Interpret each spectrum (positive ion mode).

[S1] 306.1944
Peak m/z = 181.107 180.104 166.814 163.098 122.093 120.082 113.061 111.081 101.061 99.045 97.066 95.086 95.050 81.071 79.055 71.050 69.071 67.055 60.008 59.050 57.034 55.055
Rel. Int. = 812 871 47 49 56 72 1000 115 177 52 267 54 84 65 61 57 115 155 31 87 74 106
ann = [C7H17O5+] - - [C7H15O4+] - - [C6H9O2+] [C7H11O+] [C5H9O2+] [C5H7O2+] [C6H9O+] [C7H11+] [C6H7O+] [C6H9+] [C6H7+] [C4H7O+] [C5H9+] [C5H7+] - [C3H7O+] [C3H5O+] [C4H7+]
ID: Ion formula probably C14H28NO6+. This scan alone may not settle the call. Confidence 0.53. It comes off at 312 s.

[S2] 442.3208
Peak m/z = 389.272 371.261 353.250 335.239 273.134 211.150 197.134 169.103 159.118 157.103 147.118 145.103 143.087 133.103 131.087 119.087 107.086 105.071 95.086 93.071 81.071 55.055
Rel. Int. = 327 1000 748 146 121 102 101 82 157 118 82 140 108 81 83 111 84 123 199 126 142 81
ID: Fragments with one fitting formula: 107.086 C8H11+, 95.086 C7H11+, 93.071 C7H9+, 81.071 C6H9+, 55.055 C4H7+. Formula candidates: C24H44NO6+ (score 0.10, explains 95%). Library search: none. It comes off at 310 s.

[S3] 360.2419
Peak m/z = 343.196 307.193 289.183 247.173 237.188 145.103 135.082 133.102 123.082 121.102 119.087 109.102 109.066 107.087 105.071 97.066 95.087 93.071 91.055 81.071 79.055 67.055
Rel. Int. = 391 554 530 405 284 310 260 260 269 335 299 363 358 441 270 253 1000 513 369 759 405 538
ann = - [C18H27O4+ (loss of 2 H2O + NH3)] [C18H25O3+ (loss of H9NO3)] - [C15H25O2+] [C11H13+] [C9H11O+] [C10H13+] [C8H11O+] [C9H13+] [C9H11+] [C8H13+] [C7H9O+] [C8H11+] [C8H9+] [C6H9O+] [C7H11+] [C7H9+] [C7H7+] [C6H9+] [C6H7+] [C5H7+]
ID: Composition C18H34NO6+; not identified further. This scan alone may not settle the call. Confidence 0.91. It comes off at 319 s.

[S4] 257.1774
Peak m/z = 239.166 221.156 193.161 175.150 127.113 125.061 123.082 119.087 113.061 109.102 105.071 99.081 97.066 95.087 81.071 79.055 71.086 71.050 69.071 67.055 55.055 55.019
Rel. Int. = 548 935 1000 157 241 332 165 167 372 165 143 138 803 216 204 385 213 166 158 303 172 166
ann = [C14H23O3+ (loss of H2O)] [C14H21O2+ (loss of 2 H2O)] [C13H21O+ (loss of CH2O2 + H2O)] [C13H19+ (loss of CH6O4)] [C8H15O+] [C7H9O2+] [C8H11O+] [C9H11+] [C6H9O2+] [C8H13+] [C8H9+] [C6H11O+] [C6H9O+] [C7H11+] [C6H9+] [C6H7+] [C5H11+] [C4H7O+] [C5H9+] [C5H7+] [C4H7+] [C3H3O+]
ID: Ion C14H25O4+, likely [M+H]+ of C14H24O4; structure open. This scan alone may not settle the call. Confidence 0.87. It comes off at 310 s.

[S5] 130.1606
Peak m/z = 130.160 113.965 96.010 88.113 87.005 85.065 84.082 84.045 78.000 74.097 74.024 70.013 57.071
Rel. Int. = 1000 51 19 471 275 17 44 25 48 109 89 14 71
ann = [precursor] - - [C5H14N+ (loss of C3H6)] - - - - - [C4H12N+ (loss of C4H8)] - - [C4H9+ (loss of C4H11N)]
ID: Composition C8H20N+; not identified further. Likely class: Organonitrogen compounds. This scan alone may not settle the call. Confidence 0.96. It comes off at 308 s.

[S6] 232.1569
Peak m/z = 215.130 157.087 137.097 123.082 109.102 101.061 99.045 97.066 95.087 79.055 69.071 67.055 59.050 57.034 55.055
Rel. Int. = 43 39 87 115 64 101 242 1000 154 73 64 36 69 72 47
ann = [C11H19O4+ (loss of NH3)] - [C9H13O+ (loss of C2H9NO3)] [C8H11O+] [C8H13+] [C5H9O2+] [C5H7O2+] [C6H9O+] [C7H11+] [C6H7+] [C5H9+] - [C3H7O+] [C3H5O+] [C4H7+]
ID: Ion C11H22NO4+, likely [M+NH4]+ of C11H18O4; structure open. This scan alone may not settle the call. Confidence 0.73. It comes off at 304 s.

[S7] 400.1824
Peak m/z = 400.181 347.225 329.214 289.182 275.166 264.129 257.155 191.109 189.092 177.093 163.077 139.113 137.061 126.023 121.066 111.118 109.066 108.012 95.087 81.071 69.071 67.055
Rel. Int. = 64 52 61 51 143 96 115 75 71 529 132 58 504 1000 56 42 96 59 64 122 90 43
ann = [precursor] - - - - [C11H22NO4S+] - - [C12H13O2+] - [C10H11O2+] [C9H15O+] [C8H9O2+] [C2H8NO3S+] [C8H9O+] [C8H15+] [C7H9O+] [C2H6NO2S+] [C7H11+] [C6H9+] [C5H9+] [C5H7+]
ID: Ion C19H30NO6S+, likely [M+H]+ of C19H29NO6S; structure open. This scan alone may not settle the call. Confidence 0.78. It comes off at 306 s.
Possible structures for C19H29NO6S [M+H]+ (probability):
  12% Cc1cc(O)cc2c1OC(C)(CCCC(C)C(=O)NCCS(=O)(=O)O)CC2 (in silico)
  88% none of these

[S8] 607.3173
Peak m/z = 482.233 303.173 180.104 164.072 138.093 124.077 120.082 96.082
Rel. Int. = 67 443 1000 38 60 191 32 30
ann = - - [C10H14NO2+] - [C8H12NO+] [C7H10NO+] - -
ID: Ion C33H43N4O7+, likely [M+H]+ of C33H42N4O7; structure open. Likely class: Tetrapyrroles and derivatives. Confidence 0.87. It comes off at 316 s.

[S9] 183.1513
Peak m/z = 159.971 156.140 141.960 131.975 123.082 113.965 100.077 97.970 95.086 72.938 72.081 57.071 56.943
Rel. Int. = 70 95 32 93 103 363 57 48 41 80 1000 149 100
ann = - [C9H18NO+ (loss of HCN)] - - [C8H11O+ (loss of C2H8N2)] - [C5H10NO+ (loss of C5H9N)] - [C7H11+ (loss of C3H8N2O)] - [C4H10N+] [C4H9+] -
ID: Ion C10H19N2O+, likely [M+H]+ of C10H18N2O; structure open. This scan alone may not settle the call. Confidence 0.85. It comes off at 310 s.

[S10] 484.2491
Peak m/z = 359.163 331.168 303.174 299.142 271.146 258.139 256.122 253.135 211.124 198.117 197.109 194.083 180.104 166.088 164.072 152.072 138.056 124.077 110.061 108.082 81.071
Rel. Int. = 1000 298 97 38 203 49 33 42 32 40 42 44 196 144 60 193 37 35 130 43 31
ann = - - - - - - - [C16H17N2O+] - - [C13H13N2+] [C10H12NO3+] [C10H14NO2+] [C9H12NO2+] [C9H10NO2+] [C8H10NO2+] - - [C6H8NO+] [C7H10N+] -
ID: Ion C26H34N3O6+, likely [M+H]+ of C26H33N3O6; structure open. This scan alone may not settle the call. Confidence 0.75. It comes off at 321 s.

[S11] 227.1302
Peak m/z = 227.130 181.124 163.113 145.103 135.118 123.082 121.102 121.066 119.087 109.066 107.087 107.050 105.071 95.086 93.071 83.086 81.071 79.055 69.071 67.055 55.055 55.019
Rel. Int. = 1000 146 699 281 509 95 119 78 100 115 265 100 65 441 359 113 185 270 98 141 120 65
ann = [precursor] [C11H17O2+ (loss of CH2O2)] [C11H15O+ (loss of CH2O2 + H2O)] [C11H13+ (loss of CH6O4)] [C10H15+ (loss of C2H4O4)] [C8H11O+] [C9H13+] [C8H9O+] [C9H11+] [C7H9O+] [C8H11+] [C7H7O+] [C8H9+] [C7H11+] [C7H9+] [C6H11+] [C6H9+] [C6H7+] [C5H9+] [C5H7+] [C4H7+] [C3H3O+]
ID: Ion C12H19O4+, likely [M+H]+ of C12H18O4; structure open. This scan alone may not settle the call. Confidence 0.85. It comes off at 312 s.

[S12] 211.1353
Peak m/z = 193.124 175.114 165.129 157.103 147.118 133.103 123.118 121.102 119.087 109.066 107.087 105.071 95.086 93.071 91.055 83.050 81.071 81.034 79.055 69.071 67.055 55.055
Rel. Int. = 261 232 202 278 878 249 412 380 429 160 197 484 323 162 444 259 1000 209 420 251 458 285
ann = [C12H17O2+ (loss of H2O)] [C12H15O+ (loss of 2 H2O)] [C11H17O+ (loss of CH2O2)] [C12H13+ (loss of 3 H2O)] [C11H15+ (loss of CH2O2 + H2O)] [C10H13+ (loss of C2H6O3)] [C9H15+ (loss of C3H4O3)] [C9H13+ (loss of C3H6O3)] [C9H11+ (loss of C3H8O3)] [C7H9O+] [C8H11+] [C8H9+] [C7H11+] [C7H9+] [C7H7+] [C5H7O+] [C6H9+] [C5H5O+] [C6H7+] [C5H9+] [C5H7+] [C4H7+]
ID: A weak lead: FA 12:2;O2, C12H20O4, [M+H-H2O]+. This scan alone may not settle the call. Confidence 0.53. It comes off at 322 s.

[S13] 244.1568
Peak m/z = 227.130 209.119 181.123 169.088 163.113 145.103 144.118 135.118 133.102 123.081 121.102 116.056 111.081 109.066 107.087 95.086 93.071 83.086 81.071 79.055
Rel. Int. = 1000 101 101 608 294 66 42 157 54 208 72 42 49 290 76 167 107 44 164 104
ann = [C12H19O4+ (loss of NH3)] [C12H17O3+ (loss of H2O + NH3)] [C11H17O2+ (loss of CH5NO2)] [C9H13O3+ (loss of C3H9NO)] [C11H15O+ (loss of CH7NO3)] [C11H13+ (loss of CH9NO4)] - [C10H15+] [C10H13+] [C8H11O+] [C9H13+] - [C7H11O+] [C7H9O+] [C8H11+] [C7H11+] [C7H9+] [C6H11+] [C6H9+] [C6H7+]
ID: Ion formula probably C12H22NO4+. This ion alone may not settle the call. Confidence 0.53. It comes off at 315 s.

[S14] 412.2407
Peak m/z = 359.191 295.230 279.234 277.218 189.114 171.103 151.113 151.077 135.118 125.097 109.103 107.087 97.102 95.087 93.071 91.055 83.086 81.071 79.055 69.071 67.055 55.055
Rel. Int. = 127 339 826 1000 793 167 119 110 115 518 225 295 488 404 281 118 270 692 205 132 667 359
ann = [C18H31O5S+ (loss of 2 H2O + NH3)] - - [C15H33O2S+] [C9H17O4+] [C9H15O3+] [C10H15O+] [C9H11O2+] [C10H15+] [C8H13O+] [C8H13+] [C8H11+] [C7H13+] [C7H11+] [C7H9+] [C7H7+] [C6H11+] [C6H9+] [C6H7+] [C5H9+] [C5H7+] [C4H7+]
ID: Ion C18H38NO7S+, likely [M+NH4]+ of C18H34O7S; structure open. Confidence 0.84. It comes off at 310 s.

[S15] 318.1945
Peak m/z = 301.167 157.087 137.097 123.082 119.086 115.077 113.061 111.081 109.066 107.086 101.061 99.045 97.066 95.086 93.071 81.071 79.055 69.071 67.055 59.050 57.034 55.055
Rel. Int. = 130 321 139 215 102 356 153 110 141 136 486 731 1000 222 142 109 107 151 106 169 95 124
ann = [C15H25O6+ (loss of NH3)] [C8H13O3+] [C9H13O+] [C8H11O+] [C9H11+] [C6H11O2+] [C6H9O2+] [C7H11O+] [C7H9O+] [C8H11+] [C5H9O2+] [C5H7O2+] [C6H9O+] [C7H11+] [C7H9+] [C6H9+] [C6H7+] [C5H9+] [C5H7+] [C3H7O+] [C3H5O+] [C4H7+]
ID: Ion C15H28NO6+, likely [M+NH4]+ of C15H24O6; structure open. This scan alone may not settle the call. Confidence 0.84. It comes off at 312 s.

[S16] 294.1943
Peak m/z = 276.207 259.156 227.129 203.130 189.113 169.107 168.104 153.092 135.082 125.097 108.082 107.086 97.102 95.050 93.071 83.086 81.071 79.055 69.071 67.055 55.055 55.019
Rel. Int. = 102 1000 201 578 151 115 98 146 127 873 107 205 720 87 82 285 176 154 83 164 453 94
ann = - [C13H23O5+ (loss of H2O + NH3)] [C12H19O4+ (loss of CH9NO2)] [C10H19O4+ (loss of C3H9NO2)] [C9H17O4+] - - [C9H13O2+] [C9H11O+] [C8H13O+] - [C8H11+] [C7H13+] [C6H7O+] [C7H9+] [C6H11+] [C6H9+] [C6H7+] [C5H9+] [C5H7+] [C4H7+] [C3H3O+]
ID: Ion C13H28NO6+, likely [M+NH4]+ of C13H24O6; structure open. This scan alone may not settle the call. Confidence 0.88. It comes off at 316 s.
Possible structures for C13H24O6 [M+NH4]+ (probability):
  7% 9-O-(2,3-dihydroxypropyl) 1-O-methyl nonanedioate, COC(=O)CCCCCCCC(=O)OCC(O)CO (in silico)
  3% COC(=O)CCCCCCCC(=O)OC(CO)CO (in silico)
  90% none of these

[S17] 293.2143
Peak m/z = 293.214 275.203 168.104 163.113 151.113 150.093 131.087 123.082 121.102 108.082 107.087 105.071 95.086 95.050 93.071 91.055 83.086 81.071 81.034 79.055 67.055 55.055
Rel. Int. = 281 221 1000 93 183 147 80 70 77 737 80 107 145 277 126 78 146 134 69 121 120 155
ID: Ion formula probably C18H29O3+. This scan alone may not settle the call. It comes off at 317 s.

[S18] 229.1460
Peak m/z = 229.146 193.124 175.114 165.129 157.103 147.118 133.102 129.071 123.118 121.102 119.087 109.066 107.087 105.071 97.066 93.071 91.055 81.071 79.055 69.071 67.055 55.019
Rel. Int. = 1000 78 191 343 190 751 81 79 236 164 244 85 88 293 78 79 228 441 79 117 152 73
ann = [precursor] [C12H17O2+ (loss of 2 H2O)] [C12H15O+ (loss of 3 H2O)] [C11H17O+ (loss of CH2O2 + H2O)] [C12H13+ (loss of H8O4)] [C11H15+ (loss of CH6O4)] [C10H13+ (loss of C2H8O4)] [C10H9+] [C9H15+] [C9H13+] [C9H11+] [C7H9O+] [C8H11+] [C8H9+] [C6H9O+] [C7H9+] [C7H7+] [C6H9+] [C6H7+] [C5H9+] [C5H7+] [C3H3O+]
ID: Likely the lipid FA 12:2;O2 (C12H20O4, [M+H]+). This scan alone may not settle the call. Confidence 0.78. It comes off at 320 s.

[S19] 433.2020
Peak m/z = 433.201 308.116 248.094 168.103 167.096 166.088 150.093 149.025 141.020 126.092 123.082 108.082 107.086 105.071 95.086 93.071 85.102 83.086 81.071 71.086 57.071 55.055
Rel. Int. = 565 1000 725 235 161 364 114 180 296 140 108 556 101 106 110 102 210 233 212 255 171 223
ann = [precursor] [C15H18NO6+] [C13H14NO4+] [C9H14NO2+] - [C9H12NO2+] [C9H12NO+] [C8H5O3+] [C6H5O4+] [C7H12NO+] [C8H11O+] [C7H10N+] [C8H11+] [C8H9+] [C7H11+] [C7H9+] [C6H13+] [C6H11+] [C6H9+] [C5H11+] [C4H9+] [C4H7+]
ID: Ion formula probably C22H29N2O7+. This scan alone may not settle the call. Confidence 0.88. It comes off at 305 s.

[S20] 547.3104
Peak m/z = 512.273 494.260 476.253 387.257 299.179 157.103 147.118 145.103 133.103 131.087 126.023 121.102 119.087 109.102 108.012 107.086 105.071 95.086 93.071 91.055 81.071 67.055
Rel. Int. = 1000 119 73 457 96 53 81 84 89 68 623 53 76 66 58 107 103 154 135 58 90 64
ann = [C26H42NO7S+ (loss of H2O + NH3)] [C26H40NO6S+ (loss of 2 H2O + NH3)] - - - [C12H13+] [C11H15+] [C11H13+] [C10H13+] [C10H11+] [C2H8NO3S+] [C9H13+] [C9H11+] [C8H13+] [C2H6NO2S+] [C8H11+] [C8H9+] [C7H11+] [C7H9+] [C7H7+] [C6H9+] [C5H7+]
ID: Ion formula probably C26H47N2O8S+. This ion alone may not settle the call. Confidence 0.62. It comes off at 315 s.

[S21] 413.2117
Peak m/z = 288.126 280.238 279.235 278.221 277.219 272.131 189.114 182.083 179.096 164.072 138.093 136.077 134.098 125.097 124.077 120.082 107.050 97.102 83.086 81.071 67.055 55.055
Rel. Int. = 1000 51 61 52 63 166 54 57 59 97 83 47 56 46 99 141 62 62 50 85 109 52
ann = [C16H18NO4+] - - - - [C16H18NO3+] [C9H17O4+] [C9H12NO3+] - [C9H10NO2+] [C8H12NO+] [C8H10NO+] [C9H12N+] [C8H13O+] [C7H10NO+] [C8H10N+] [C7H7O+] [C7H13+] [C6H11+] [C6H9+] [C5H7+] [C4H7+]
ID: Ion formula probably C23H29N2O5+. This scan alone may not settle the call. Confidence 0.72. It comes off at 309 s.

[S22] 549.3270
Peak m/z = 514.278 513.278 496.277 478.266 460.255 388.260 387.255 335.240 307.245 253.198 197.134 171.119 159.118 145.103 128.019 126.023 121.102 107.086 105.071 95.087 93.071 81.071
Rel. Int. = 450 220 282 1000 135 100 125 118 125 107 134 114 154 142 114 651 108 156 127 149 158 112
ann = [C26H44NO7S+ (loss of H2O + NH3)] - [C26H42NO6S+ (loss of 2 H2O + NH3)] [C26H40NO5S+ (loss of H9NO3)] [C26H38NO4S+ (loss of H11NO4)] - - - - - - - [C12H15+] - [CH6NO6+] [C2H8NO3S+] [C9H13+] [C8H11+] [C8H9+] [C7H11+] [C7H9+] [C6H9+]
ID: [M+NH4]+ of C26H45NO8S; a weak lead is CC(CC(O)C(=O)NCCS(=O)(=O)O)C1CCC2C3C(O)CC4CC(O)CCC4(C)C3CC(O)C12C or something close to it. Likely class: Steroids and steroid derivatives. Confidence 0.51. It comes off at 312 s.
Possible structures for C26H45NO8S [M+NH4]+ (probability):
  25% CC(CC(O)C(=O)NCCS(=O)(=O)O)C1CCC2C3C(O)CC4CC(O)CCC4(C)C3CC(O)C12C
  7% CC(CC(O)C(=O)NCCS(=O)(=O)O)C1CC(O)C2C3C(O)CC4CC(O)CCC4(C)C3CCC12C
  68% none of these

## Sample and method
Species: Mus musculus
Mass spectrometer: Q Exactive
Study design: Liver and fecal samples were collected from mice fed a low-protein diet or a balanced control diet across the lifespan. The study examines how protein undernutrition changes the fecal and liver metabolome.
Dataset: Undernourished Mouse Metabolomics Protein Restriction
